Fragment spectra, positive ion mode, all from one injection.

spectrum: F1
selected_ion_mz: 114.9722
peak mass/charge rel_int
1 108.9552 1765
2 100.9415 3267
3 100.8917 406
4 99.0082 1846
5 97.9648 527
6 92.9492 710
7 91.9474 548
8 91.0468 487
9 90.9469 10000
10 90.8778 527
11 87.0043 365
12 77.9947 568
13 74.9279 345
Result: Reads as inorganic or metal-containing ion. Confidence 0.80. Retention 900 s.

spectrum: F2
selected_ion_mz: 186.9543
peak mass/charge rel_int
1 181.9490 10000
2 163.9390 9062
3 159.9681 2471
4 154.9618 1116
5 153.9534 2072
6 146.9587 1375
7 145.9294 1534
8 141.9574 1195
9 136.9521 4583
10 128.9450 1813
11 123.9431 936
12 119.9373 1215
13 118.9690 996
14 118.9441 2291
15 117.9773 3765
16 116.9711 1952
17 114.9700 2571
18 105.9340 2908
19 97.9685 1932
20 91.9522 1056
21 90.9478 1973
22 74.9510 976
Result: Reads as inorganic or metal-containing ion. Confidence 0.80. Retention 900 s.

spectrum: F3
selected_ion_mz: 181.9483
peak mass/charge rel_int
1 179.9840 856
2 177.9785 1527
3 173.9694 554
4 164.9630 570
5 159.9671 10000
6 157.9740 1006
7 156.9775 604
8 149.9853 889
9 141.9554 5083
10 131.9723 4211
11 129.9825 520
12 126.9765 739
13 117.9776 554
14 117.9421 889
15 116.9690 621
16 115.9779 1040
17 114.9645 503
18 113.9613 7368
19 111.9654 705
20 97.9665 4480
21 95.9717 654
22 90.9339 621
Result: Reads as inorganic or metal-containing ion. Confidence 0.80. Retention 901 s.

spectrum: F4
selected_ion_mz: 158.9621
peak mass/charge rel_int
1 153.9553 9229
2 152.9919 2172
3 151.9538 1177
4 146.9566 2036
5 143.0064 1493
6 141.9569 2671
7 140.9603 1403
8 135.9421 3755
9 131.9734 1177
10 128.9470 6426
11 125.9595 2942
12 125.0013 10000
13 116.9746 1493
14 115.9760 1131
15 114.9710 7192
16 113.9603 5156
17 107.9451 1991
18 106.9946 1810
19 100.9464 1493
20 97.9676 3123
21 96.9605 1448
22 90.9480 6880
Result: Reads as inorganic or metal-containing ion. This scan alone may not settle the call. Confidence 0.60. Retention 901 s.

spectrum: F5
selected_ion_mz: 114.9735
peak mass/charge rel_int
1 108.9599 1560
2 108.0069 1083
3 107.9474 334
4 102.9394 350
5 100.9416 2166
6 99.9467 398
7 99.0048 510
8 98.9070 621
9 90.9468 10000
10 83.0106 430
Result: Reads as inorganic or metal-containing ion. Confidence 0.80. Retention 901 s.

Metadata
Species: Citrus sinensis
Acquired on: maXis 4G
Preparation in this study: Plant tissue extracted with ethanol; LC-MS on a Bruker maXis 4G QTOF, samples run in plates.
Sample: genotype: rootstock: Cleopatra Mandarin; hlb disease rating: 3.5; strain: Temple; material: Roots
Project: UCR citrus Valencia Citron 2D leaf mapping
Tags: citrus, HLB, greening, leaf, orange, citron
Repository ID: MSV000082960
